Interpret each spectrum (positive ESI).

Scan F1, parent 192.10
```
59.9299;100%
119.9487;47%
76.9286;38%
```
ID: Reads as inorganic or metal-containing ion. This scan alone may not settle the call. Confidence 0.78. It comes off at 18.9 min.

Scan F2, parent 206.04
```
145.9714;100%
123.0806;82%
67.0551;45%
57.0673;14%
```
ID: Reads as inorganic or metal-containing ion. This scan alone may not settle the call. Confidence 0.78. It comes off at 18.8 min.

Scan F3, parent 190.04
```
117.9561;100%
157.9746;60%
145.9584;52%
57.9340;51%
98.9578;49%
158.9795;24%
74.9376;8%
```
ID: Reads as inorganic or metal-containing ion. This scan alone may not settle the call. Confidence 0.78. It comes off at 18.8 min.

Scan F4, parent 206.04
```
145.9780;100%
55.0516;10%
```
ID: Reads as inorganic or metal-containing ion. This scan alone may not settle the call. Confidence 0.78. It comes off at 18.9 min.

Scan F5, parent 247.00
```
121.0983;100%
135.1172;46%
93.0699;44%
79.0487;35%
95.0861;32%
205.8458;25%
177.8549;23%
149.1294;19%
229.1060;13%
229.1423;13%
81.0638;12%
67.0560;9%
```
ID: Reads as inorganic or metal-containing ion. This scan alone may not settle the call. Confidence 0.78. It comes off at 18.9 min.

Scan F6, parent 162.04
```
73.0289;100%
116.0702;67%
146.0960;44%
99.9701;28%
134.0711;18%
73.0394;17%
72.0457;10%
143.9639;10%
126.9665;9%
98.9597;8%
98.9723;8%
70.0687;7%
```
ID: No formula scored well. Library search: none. It comes off at 18.5 min.

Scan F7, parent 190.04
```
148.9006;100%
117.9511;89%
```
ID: Reads as inorganic or metal-containing ion. This scan alone may not settle the call. Confidence 0.78. It comes off at 18.5 min.

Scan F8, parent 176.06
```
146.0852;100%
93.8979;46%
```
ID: Reads as inorganic or metal-containing ion. This scan alone may not settle the call. Confidence 0.78. It comes off at 18.6 min.

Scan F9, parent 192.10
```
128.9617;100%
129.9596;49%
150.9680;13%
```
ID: Reads as inorganic or metal-containing ion. This scan alone may not settle the call. Confidence 0.78. It comes off at 18.9 min.

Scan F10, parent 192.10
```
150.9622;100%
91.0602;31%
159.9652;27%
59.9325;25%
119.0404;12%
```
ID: Reads as inorganic or metal-containing ion. This scan alone may not settle the call. Confidence 0.78. It comes off at 18.8 min.

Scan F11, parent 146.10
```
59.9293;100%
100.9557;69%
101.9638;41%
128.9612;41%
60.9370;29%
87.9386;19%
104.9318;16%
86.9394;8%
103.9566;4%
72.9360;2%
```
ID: Reads as inorganic or metal-containing ion. Confidence 0.80. It comes off at 18.8 min.

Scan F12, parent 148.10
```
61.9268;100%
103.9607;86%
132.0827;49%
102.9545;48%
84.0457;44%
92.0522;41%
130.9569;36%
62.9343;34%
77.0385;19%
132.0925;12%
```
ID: Reads as inorganic or metal-containing ion. Confidence 0.80. It comes off at 18.7 min.

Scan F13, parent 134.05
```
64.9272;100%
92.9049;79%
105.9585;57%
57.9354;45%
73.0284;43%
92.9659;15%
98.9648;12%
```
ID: Reads as inorganic or metal-containing ion. Confidence 0.80. It comes off at 18.7 min.

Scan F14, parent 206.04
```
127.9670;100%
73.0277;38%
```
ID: Reads as inorganic or metal-containing ion. This scan alone may not settle the call. Confidence 0.78. It comes off at 19.0 min.

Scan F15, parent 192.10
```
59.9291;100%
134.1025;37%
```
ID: Reads as inorganic or metal-containing ion. This scan alone may not settle the call. Confidence 0.78. It comes off at 18.8 min.

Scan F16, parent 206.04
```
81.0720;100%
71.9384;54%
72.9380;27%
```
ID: Reads as inorganic or metal-containing ion. This scan alone may not settle the call. Confidence 0.78. It comes off at 18.9 min.

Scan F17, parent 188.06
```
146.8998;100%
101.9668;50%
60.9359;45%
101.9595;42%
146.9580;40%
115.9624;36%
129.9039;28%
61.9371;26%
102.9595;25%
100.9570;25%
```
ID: Reads as inorganic or metal-containing ion. This scan alone may not settle the call. Confidence 0.78. It comes off at 18.6 min.

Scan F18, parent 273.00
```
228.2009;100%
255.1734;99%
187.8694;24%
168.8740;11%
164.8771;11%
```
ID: Reads as inorganic or metal-containing ion. This scan alone may not settle the call. Confidence 0.78. It comes off at 18.9 min.

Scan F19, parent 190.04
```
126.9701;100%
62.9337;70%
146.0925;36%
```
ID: Reads as inorganic or metal-containing ion. This scan alone may not settle the call. Confidence 0.78. It comes off at 18.6 min.

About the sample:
Organism: Mus musculus
Mass spectrometer: ABI Sciex 5600 TripleTOF
Study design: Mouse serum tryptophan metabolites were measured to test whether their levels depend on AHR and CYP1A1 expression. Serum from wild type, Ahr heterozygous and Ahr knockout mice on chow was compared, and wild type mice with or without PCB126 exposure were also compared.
Genotype: wild type
Treatment: none (chow diet)
Material: serum
Sample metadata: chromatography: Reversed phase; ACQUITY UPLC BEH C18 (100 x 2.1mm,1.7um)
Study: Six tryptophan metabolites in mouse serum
